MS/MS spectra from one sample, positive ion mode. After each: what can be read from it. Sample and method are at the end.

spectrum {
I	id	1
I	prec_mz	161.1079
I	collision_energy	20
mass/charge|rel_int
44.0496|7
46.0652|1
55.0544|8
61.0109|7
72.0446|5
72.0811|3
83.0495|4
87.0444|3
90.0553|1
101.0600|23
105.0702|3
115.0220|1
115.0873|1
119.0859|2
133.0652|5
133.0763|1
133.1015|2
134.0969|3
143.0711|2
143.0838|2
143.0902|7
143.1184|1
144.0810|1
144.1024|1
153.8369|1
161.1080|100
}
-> Ion formula C10H13N2+; adduct and structure open. A better scan would help confirm this.

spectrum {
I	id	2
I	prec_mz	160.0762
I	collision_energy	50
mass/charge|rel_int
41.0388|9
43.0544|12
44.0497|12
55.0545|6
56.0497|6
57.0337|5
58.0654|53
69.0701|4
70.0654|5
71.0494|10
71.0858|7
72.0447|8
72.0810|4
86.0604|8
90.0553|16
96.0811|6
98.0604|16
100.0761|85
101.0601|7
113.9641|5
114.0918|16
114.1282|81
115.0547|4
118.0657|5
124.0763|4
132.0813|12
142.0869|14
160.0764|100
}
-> Ion formula C10H10NO+; adduct and structure open.

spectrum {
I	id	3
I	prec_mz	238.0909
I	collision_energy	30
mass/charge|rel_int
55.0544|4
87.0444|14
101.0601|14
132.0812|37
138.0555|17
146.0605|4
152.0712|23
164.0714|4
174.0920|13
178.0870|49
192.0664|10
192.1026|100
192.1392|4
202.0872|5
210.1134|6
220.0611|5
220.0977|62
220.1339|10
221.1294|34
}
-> Best ion formula, uncertain: C11H13N2O4+. What was isolated is the M+1 isotope of that ion.

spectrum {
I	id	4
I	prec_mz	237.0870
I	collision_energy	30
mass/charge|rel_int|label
72.0447|6|C3H6NO+
81.0338|15|C5H5O+
95.0608|7|C5H7N2+
101.0601|3|C5H9O2+
123.0558|12|C6H7N2O+
169.0615|30|C7H9N2O3+ (loss of C4H4O)
180.1029|4|
191.0823|67|C10H11N2O2+ (loss of CH2O2)
191.1185|8|
193.0727|3|
219.0777|5|C11H11N2O3+ (loss of H2O)
219.1132|11|
222.0757|7|
237.0883|100|precursor
}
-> Ion C11H13N2O4+, likely [M+H]+ of C11H12N2O4; structure open.

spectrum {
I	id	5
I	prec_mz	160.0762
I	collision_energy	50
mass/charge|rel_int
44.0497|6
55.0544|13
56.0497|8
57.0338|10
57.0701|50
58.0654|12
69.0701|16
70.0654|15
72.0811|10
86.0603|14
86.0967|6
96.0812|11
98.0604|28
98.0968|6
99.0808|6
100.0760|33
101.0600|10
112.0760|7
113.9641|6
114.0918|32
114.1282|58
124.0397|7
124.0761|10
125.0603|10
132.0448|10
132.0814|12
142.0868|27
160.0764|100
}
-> Ion formula C10H10NO+; adduct and structure open. A better scan would help confirm this.

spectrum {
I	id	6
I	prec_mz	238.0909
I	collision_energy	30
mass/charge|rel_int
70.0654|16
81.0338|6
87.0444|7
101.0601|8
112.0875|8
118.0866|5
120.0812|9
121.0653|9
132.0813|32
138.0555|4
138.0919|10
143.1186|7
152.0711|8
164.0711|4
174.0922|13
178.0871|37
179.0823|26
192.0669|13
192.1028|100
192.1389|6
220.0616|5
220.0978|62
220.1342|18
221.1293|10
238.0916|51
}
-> Best ion formula, uncertain: C11H13N2O4+. What was isolated is the M+1 isotope of that ion.

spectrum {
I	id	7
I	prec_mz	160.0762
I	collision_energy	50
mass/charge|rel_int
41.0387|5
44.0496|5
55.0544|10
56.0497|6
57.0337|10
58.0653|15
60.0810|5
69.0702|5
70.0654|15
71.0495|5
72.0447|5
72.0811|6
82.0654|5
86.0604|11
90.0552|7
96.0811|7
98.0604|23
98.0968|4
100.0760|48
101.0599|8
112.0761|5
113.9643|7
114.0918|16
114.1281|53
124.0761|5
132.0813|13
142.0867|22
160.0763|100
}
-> Ion formula C10H10NO+; adduct and structure open.

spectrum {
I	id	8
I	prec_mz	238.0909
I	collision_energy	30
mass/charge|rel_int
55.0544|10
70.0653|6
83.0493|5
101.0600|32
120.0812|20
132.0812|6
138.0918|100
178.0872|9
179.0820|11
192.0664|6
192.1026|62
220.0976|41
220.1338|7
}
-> Best ion formula, uncertain: C11H13N2O4+. What was isolated is the M+1 isotope of that ion.

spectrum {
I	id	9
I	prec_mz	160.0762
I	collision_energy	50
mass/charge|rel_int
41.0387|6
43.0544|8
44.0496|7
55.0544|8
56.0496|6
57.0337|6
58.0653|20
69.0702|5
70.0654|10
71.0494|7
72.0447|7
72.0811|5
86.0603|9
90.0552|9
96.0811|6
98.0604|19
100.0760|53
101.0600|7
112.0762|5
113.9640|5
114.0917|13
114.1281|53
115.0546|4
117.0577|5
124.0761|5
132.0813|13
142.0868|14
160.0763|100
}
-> Ion formula C10H10NO+; adduct and structure open.

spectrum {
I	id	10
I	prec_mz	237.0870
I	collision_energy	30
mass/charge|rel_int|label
70.0654|3|C4H8N+
72.0447|3|C3H6NO+
81.0338|12|C5H5O+
84.0810|3|C5H10N+
86.0965|2|
87.0444|3|C4H7O2+
95.0607|7|C5H7N2+
120.0812|7|C8H10N+
123.0558|8|C6H7N2O+
150.0870|4|
165.0743|2|
168.1029|3|
169.0614|23|C7H9N2O3+ (loss of C4H4O)
176.1432|2|
178.0869|3|C10H12NO2+ (loss of CHNO2)
191.0822|50|C10H11N2O2+ (loss of CH2O2)
191.1183|14|
195.0773|6|C9H11N2O3+ (loss of C2H2O)
209.0923|2|C10H13N2O3+ (loss of CO)
219.0750|5|
219.0861|2|
219.1133|15|
220.1450|4|
237.0871|100|precursor
}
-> Ion C11H13N2O4+, likely [M+H]+ of C11H12N2O4; structure open.

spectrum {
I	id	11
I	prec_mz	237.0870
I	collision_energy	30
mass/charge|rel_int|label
70.0654|3|C4H8N+
72.0446|3|C3H6NO+
81.0338|12|C5H5O+
87.0442|2|C4H7O2+
95.0606|7|C5H7N2+
123.0557|11|C6H7N2O+
150.0868|3|
169.0614|26|C7H9N2O3+ (loss of C4H4O)
191.0822|55|C10H11N2O2+ (loss of CH2O2)
191.1183|10|
195.0771|3|C9H11N2O3+ (loss of C2H2O)
219.0773|3|C11H11N2O3+ (loss of H2O)
219.0895|2|
219.1133|11|
237.0872|100|precursor
}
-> Ion C11H13N2O4+, likely [M+H]+ of C11H12N2O4; structure open.

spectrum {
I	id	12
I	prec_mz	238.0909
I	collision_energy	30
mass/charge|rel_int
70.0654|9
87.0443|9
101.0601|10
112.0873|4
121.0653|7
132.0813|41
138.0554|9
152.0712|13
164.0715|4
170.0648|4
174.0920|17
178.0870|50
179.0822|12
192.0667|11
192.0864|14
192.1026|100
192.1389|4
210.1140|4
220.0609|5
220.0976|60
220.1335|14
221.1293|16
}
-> Best ion formula, uncertain: C11H13N2O4+. What was isolated is the M+1 isotope of that ion.

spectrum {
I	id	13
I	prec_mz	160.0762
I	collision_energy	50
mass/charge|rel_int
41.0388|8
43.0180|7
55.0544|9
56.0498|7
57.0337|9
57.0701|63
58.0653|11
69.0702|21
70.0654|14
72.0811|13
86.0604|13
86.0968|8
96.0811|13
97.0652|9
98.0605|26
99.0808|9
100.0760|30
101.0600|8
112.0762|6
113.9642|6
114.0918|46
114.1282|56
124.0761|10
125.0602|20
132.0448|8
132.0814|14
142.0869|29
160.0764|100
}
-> Ion formula C10H10NO+; adduct and structure open. A better scan would help confirm this.

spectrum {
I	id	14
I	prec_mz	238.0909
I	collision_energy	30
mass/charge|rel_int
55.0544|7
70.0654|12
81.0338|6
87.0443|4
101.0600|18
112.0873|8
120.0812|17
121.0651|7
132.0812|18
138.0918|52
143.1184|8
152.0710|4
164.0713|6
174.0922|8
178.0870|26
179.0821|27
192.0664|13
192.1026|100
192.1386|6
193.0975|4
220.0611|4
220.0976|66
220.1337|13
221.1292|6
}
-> Best ion formula, uncertain: C11H13N2O4+. What was isolated is the M+1 isotope of that ion.

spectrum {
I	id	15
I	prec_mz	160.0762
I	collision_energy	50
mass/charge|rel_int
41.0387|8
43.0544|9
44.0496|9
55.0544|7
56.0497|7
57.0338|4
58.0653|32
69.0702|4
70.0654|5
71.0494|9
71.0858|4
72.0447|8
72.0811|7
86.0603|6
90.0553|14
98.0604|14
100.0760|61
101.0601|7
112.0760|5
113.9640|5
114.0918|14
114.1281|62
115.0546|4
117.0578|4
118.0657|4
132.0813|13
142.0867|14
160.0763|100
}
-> Ion formula C10H10NO+; adduct and structure open.

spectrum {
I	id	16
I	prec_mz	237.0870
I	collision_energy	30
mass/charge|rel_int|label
72.0447|4|C3H6NO+
81.0338|12|C5H5O+
95.0607|8|C5H7N2+
123.0557|11|C6H7N2O+
169.0614|26|C7H9N2O3+ (loss of C4H4O)
180.1026|3|
191.0822|57|C10H11N2O2+ (loss of CH2O2)
191.1183|8|
219.0775|3|C11H11N2O3+ (loss of H2O)
219.1132|7|
237.0872|100|precursor
}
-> Ion C11H13N2O4+, likely [M+H]+ of C11H12N2O4; structure open.

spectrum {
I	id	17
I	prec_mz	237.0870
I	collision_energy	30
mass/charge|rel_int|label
70.0654|7|C4H8N+
81.0338|14|C5H5O+
84.0811|5|C5H10N+
86.0968|4|
87.0443|7|C4H7O2+
95.0607|7|C5H7N2+
98.0967|4|
112.0760|6|C6H10NO+
120.0812|43|C8H10N+
123.0557|8|C6H7N2O+
150.0871|5|
158.0817|14|
168.1026|4|
169.0614|20|C7H9N2O3+ (loss of C4H4O)
177.1031|4|
178.0873|5|C10H12NO2+ (loss of CHNO2)
191.0819|52|C10H11N2O2+ (loss of CH2O2)
191.1182|22|
194.0815|6|C10H12NO3+ (loss of HNCO)
195.0767|8|C9H11N2O3+ (loss of C2H2O)
195.1141|4|
209.0933|4|C10H13N2O3+ (loss of CO)
219.0772|6|C11H11N2O3+ (loss of H2O)
219.0867|7|
219.1131|32|
220.0980|4|
220.1451|8|
237.0863|100|precursor
}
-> Ion C11H13N2O4+, likely [M+H]+ of C11H12N2O4; structure open.

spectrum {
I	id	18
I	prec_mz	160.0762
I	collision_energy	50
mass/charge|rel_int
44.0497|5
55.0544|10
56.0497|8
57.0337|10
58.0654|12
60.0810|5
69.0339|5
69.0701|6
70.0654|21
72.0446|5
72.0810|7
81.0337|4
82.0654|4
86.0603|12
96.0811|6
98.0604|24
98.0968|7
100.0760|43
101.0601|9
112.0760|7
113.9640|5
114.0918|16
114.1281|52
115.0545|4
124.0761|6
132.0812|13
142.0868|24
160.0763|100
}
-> Ion C10H10NO+, likely [M+H]+ of C10H9NO; structure open.

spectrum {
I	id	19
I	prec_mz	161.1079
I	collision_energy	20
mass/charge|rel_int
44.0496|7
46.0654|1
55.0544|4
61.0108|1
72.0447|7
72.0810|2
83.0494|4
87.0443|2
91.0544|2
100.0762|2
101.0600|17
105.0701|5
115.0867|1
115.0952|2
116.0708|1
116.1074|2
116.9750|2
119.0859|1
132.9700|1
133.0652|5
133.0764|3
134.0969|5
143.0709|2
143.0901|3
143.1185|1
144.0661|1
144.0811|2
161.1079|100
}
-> Ion formula C10H13N2+; adduct and structure open. A better scan would help confirm this.

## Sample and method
Acquired on: Thermo Orbitrap Exploris 480
Preparation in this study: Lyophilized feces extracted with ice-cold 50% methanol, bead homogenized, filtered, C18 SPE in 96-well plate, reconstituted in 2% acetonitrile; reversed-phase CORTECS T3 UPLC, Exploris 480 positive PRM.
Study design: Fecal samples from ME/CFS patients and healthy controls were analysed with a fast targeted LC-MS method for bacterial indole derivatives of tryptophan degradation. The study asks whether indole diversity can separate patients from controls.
Sample: clinical group: ME/CFS patient; extract: 50% methanol, C18 solid phase extraction; material: feces; sample source: Fecal sample
Project: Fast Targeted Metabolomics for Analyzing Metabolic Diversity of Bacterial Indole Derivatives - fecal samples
